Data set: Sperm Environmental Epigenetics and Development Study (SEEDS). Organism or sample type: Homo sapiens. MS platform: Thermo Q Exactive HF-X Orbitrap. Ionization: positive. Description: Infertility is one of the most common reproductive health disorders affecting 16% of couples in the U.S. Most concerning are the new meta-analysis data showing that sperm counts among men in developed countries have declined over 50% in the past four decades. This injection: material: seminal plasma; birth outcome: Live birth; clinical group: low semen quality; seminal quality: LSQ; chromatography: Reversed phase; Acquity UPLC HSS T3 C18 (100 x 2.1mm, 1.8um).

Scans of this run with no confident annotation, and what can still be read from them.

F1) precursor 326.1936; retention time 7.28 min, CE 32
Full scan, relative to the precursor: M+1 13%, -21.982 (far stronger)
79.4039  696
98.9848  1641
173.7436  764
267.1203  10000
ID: Tentatively the lipid CAR 8:0;O (C15H29NO5, [M+Na]+). (p = 0.52).
Annotated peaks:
  267.1203 = C12H20NaO5+ (C3H9N lost)

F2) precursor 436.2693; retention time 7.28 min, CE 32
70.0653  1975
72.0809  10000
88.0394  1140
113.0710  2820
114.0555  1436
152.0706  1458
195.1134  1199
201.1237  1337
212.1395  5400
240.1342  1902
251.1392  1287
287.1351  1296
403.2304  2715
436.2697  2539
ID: The ion is C24H38NO6+. This scan alone may not settle the call. The spectrum may be mixed.

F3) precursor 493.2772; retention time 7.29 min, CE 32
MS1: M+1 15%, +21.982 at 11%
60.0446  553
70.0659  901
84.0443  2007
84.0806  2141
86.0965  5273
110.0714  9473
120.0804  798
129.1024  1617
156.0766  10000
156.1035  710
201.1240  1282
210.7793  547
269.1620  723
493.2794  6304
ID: Tentative composition C23H37N6O6+. (p = 0.54).
Annotated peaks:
  60.0446 = C2H6NO+
  70.0659 = C4H8N+
  84.0443 = C4H6NO+
  84.0806 = C5H10N+
  86.0965 = C5H12N+
  110.0714 = C5H8N3+
  120.0804 = C8H10N+
  129.1024 = C6H13N2O+
  156.0766 = C6H10N3O2+
  201.1240 = C9H17N2O3+
  269.1620 = C12H21N4O3+
  493.2794 = precursor

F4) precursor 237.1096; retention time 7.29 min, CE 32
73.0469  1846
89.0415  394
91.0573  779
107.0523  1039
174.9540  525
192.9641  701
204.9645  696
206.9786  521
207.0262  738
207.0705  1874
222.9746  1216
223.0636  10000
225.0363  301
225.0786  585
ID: Reads as siloxane background ion. (p = 0.95) The spectrum may be mixed.

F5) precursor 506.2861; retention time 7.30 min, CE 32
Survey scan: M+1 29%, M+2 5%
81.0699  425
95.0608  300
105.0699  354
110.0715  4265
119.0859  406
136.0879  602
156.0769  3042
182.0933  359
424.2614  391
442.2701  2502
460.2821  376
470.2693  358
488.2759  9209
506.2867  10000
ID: Likely formula C26H39N3O7 ([M+H]+, ion C26H40N3O7+). (p = 0.80).
Annotated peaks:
  81.0699 = C6H9+
  110.0715 = C5H8N3+
  119.0859 = C9H11+
  136.0879 = C7H10N3+
  156.0769 = C6H10N3O2+
  424.2614 = C25H34N3O3+ (CH6O4 lost)
  442.2701 = C25H36N3O4+ (CH2O2 + H2O lost)
  460.2821 = C25H38N3O5+ (CH2O2 lost)
  488.2759 = C26H38N3O6+ (H2O lost)
  506.2867 = precursor

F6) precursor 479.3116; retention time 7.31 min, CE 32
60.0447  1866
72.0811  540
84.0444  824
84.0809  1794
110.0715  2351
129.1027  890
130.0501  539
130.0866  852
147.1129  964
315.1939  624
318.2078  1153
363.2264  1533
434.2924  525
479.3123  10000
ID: Tentative composition C26H43N2O6+. (p = 0.69) The spectrum may be mixed.
Annotated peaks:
  60.0447 = C2H6NO+
  72.0811 = C4H10N+
  84.0444 = C4H6NO+
  84.0809 = C5H10N+
  129.1027 = C6H13N2O+
  130.0501 = C5H8NO3+
  130.0866 = C6H12NO2+
  147.1129 = C6H15N2O2+
  318.2078 = C19H28NO3+ (C7H15NO3 lost)
  479.3123 = precursor

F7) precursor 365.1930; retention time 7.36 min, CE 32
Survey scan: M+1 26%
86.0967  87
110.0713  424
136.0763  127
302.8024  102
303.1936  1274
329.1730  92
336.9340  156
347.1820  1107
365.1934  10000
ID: Mass differences fit H2O to 347.1820. Ranked ion formulas (unconfirmed): C16H25N6O4+ (score 0.71, explains 84%). The first would be C16H24N6O4 as [M+H]+. Assuming C16H25N6O4+: assigned ions: 347.1820 C16H23N6O3+, 329.1730 C16H21N6O2+, 303.1936 C15H23N6O+, 136.0763 C8H10NO+, 110.0713 C5H8N3+, 86.0967 C5H12N+. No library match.

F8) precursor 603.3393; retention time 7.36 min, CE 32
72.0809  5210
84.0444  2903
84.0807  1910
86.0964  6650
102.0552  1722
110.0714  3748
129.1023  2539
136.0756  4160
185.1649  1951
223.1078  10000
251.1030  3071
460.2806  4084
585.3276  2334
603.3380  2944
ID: Ranked ion formulas (unconfirmed): C31H47N4O8+ (score 0.54, explains 100%). The first would be C31H46N4O8 as [M+H]+. Assuming C31H47N4O8+: peaks explained: 585.3276 C31H45N4O7+, 460.2806 C25H38N3O5+, 251.1030 C12H15N2O4+, 223.1078 C11H15N2O3+, 185.1649 C10H21N2O+, 136.0756 C8H10NO+, 129.1023 C6H13N2O+, 110.0714 C5H8N3+, 102.0552 C4H8NO2+, 86.0964 C5H12N+, 84.0807 C5H10N+, 84.0444 C4H6NO+, 72.0809 C4H10N+. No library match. The spectrum may be mixed.
